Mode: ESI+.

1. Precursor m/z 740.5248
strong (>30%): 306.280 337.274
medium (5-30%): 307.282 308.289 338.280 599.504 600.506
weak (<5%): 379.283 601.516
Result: [M+H]+ of C41H74NO8P; a weak lead is LNAPE 18:2/N-18:2, CCCCCC=CCC=CCCCCCCCC(=O)NCCOP(=O)(O)OCC(O)COC(=O)CCCCCCCC=CCC=CCCCCC or something close to it. It comes off at 514 s.
Possible structures for C41H74NO8P [M+H]+ (probability): LNAPE 18:2/N-18:2, CCCCCC=CCC=CCCCCCCCC(=O)NCCOP(=O)(O)OCC(O)COC(=O)CCCCCCCC=CCC=CCCCCC: 0.63 | other: 0.37
Assigned peaks: 599.504: C39H67O4+ | 337.274: C21H37O3+ | 306.280: C20H36NO+

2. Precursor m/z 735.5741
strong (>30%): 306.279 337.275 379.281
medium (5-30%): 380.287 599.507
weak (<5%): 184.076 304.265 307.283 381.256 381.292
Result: Tentative composition C42H80NaO8+. It comes off at 517 s.
Assigned peaks: 599.507: C39H67O4+ | 379.281: C21H40NaO4+ | 337.275: C21H37O3+

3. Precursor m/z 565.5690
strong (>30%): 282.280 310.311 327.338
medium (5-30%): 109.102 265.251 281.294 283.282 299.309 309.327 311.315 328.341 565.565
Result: [M+H]+ of C36H72N2O2; a weak lead is N-[2-(hexadecanoylamino)ethyl]octadecanamide, CCCCCCCCCCCCCCCCCC(=O)NCCNC(=O)CCCCCCCCCCCCCCC or something close to it. Likely class: Fatty Acyls. It comes off at 531 s.
Possible structures for C36H72N2O2 [M+H]+ (probability): N-[2-(hexadecanoylamino)ethyl]octadecanamide, CCCCCCCCCCCCCCCCCC(=O)NCCNC(=O)CCCCCCCCCCCCCCC: 0.43 | other: 0.57
Assigned peaks: 565.565: precursor | 327.338: C20H43N2O+ | 310.311: C20H40NO+ | 309.327: C20H41N2+ | 282.280: C18H36NO+ | 109.102: C8H13+

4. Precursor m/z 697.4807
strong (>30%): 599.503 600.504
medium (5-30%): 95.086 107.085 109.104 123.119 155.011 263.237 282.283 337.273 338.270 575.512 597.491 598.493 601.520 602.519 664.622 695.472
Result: C39H70O8P+; most likely C39H69O8P as [M+H]+. No structure assigned. Likely class: Glycerophospholipids. A better scan would help confirm this. It comes off at 541 s.
Assigned peaks: 601.520: C39H69O4+ loss of HO4P | 599.503: C39H67O4+ loss of H3PO4 | 597.491: C39H65O4+ loss of H5O4P | 263.237: C18H31O+ | 155.011: C3H8O5P+ | 107.085: C8H11+ | 95.086: C7H11+

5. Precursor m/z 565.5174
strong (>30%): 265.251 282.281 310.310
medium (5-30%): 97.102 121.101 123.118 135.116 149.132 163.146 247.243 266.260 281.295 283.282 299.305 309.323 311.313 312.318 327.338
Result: Ion formula C36H69O4+; adduct and structure open. A better scan would help confirm this. Some main peaks are unassigned, so the spectrum may be mixed. It comes off at 542 s.

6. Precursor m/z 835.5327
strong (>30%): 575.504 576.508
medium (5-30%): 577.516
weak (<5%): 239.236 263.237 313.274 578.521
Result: A weak lead: PI 34:2, C43H79O13P, [M+H]+. It comes off at 545 s.
Assigned peaks: 575.504: C37H67O4+ | 313.274: C19H37O3+ | 263.237: C18H31O+

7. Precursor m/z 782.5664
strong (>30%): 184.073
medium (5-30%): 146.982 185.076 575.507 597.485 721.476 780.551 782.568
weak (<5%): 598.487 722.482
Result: Tentative composition C44H81NO8P+. It comes off at 548 s.
Assigned peaks: 782.568: precursor | 597.485: C32H70O7P+ | 184.073: C5H15NO4P+

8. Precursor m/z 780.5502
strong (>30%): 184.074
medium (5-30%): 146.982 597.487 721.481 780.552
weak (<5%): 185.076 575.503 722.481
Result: Tentative composition C42H80NNaO8P+. It comes off at 558 s.
Assigned peaks: 780.552: precursor | 721.481: C39H71NaO8P+ loss of C3H9N | 146.982: C2H5NaO4P+

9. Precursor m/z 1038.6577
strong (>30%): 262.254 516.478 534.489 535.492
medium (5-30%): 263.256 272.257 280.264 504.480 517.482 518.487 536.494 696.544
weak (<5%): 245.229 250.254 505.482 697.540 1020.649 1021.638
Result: C52H96NO19+; most likely C52H95NO19 as [M+H]+. No structure assigned. It comes off at 560 s.
Assigned peaks: 1020.649: C52H94NO18+ loss of H2O | 696.544: C40H74NO8+ | 516.478: C34H62NO2+ | 504.480: C33H62NO2+ | 280.264: C18H34NO+ | 262.254: C18H32N+

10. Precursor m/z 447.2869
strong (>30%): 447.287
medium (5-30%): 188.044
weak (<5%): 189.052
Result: Tentative composition C28H40NaO3+. A better scan would help confirm this. It comes off at 567 s.

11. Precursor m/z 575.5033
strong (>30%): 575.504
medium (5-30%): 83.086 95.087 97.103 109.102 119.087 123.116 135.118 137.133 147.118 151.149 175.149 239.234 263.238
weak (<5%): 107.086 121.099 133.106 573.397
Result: Ion formula C37H67O4+; adduct and structure open. Likely class: Glycerolipids. It comes off at 571 s.
Assigned peaks: 575.504: precursor | 263.238: C18H31O+ | 175.149: C13H19+ | 151.149: C11H19+ | 147.118: C11H15+ | 137.133: C10H17+ | 135.118: C10H15+ | 123.116: C9H15+ | 119.087: C9H11+ | 109.102: C8H13+ | 107.086: C8H11+ | 83.086: C6H11+

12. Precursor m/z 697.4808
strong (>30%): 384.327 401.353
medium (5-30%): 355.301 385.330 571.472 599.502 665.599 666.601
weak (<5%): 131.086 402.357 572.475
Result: Tentative composition C39H70O8P+. It comes off at 575 s.

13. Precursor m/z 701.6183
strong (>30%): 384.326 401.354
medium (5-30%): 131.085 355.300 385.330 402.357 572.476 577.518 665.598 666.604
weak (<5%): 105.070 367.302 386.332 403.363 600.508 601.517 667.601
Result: Tentative composition C44H81N2O4+. It comes off at 576 s.
Possible structures for C44H80N2O4 [M+H]+ (probability): CCCCCCC(O)CCCCCCCCCCC(=O)NCc1cccc(CNC(=O)CCCCCCCCCCC(O)CCCCCC)c1: 0.28 | CCCCCCC(O)CCCCCCCCCCC(=O)NCc1ccc(CNC(=O)CCCCCCCCCCC(O)CCCCCC)cc1: 0.17 | CCCCCCCC(O)CCCCCCCCCC(=O)NCc1cccc(CNC(=O)CCCCCCCCCC(O)CCCCCCC)c1: 0.03 | other: 0.52
Assigned peaks: 665.598: C44H77N2O2+ loss of 2 H2O | 401.354: C26H45N2O+ | 384.326: C26H42NO+ | 355.300: C25H39O+ | 131.085: C10H11+ | 105.070: C8H9+

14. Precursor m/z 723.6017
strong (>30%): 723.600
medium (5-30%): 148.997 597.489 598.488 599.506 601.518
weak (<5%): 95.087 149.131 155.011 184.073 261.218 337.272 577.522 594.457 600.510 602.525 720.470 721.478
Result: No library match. No formula scored well. It comes off at 576 s.

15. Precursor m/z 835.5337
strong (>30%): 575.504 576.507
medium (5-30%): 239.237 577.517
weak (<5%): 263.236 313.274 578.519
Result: A weak lead: PI 34:2, C43H79O13P, [M+H]+. It comes off at 577 s.
Assigned peaks: 575.504: C37H67O4+ | 313.274: C19H37O3+ | 239.237: C16H31O+

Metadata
Source given for the study: food metagenome
Mass spectrometer: maXis
Run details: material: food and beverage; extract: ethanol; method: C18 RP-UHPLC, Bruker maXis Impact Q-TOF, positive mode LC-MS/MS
Data set: Global Foodomics dataset 3500
